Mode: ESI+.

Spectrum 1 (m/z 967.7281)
strong, over 15%: 484.374	485.377 | weak, up to 15%: 102.067	124.080	130.086 [C6H12NO2+]	133.085	147.113 [C6H15N2O2+]	177.112	310.275 [C19H36NO2+]	338.270	486.378
Annotation: Best ion formula, uncertain: C52H99N6O10+. Another ion of the same compound would help confirm this. Estimated probability 0.51. RT = 8.3 min

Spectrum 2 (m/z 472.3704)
strong, over 15%: 102.066 [C3H8N3O+]	124.080	129.101	130.087 [C6H12NO2+]	133.086	147.112 [C6H15N2O2+]	298.274 [C18H36NO2+ (loss of C7H14N2O3)]	472.373 [C25H50N3O5+ (precursor)] | weak, up to 15%: 95.084 [C7H11+]	101.108 [C5H13N2+]	115.074 [C6H11O2+]	130.107	131.088	133.106	134.956	146.091 [C5H12N3O2+]	148.114	151.087 [C8H11N2O+]	174.054 [C10H8NO2+]	175.032 [C5H7N2O5+]	177.112	190.122 [C12H16NO+]	207.034	213.149 [C12H21O3+]	220.145	222.157	242.184 [C12H24N3O2+]	249.088	257.198 [C17H25N2+]	260.199	284.099	299.276	326.269 [C19H36NO3+ (loss of C6H14N2O2)]	348.212	362.008	454.361 [C25H48N3O4+ (loss of H2O)]
Annotation: Ion C25H50N3O5+, likely [M+H]+ of C25H49N3O5; structure open. Class: Polypeptides. A better scan would help confirm this. Estimated probability 0.91. RT = 8.4 min

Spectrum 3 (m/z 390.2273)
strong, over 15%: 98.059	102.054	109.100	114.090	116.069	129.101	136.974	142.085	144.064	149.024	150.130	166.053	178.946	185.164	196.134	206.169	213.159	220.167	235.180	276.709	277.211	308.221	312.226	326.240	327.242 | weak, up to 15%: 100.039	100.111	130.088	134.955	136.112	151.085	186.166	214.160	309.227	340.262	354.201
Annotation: Small ions: 136.112 C9H14N+, 116.069 C5H10NO2+, 102.054 C4H8NO2+, 100.111 C6H14N+. RT = 8.5 min

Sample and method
Organism: Photorhabdus or Xenorhabdus
Mass spectrometer: impact
Preparation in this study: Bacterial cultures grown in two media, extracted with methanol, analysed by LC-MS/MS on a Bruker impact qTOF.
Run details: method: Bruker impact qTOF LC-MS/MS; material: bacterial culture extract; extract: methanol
Title: PhotoXeno Thai screen
Tags: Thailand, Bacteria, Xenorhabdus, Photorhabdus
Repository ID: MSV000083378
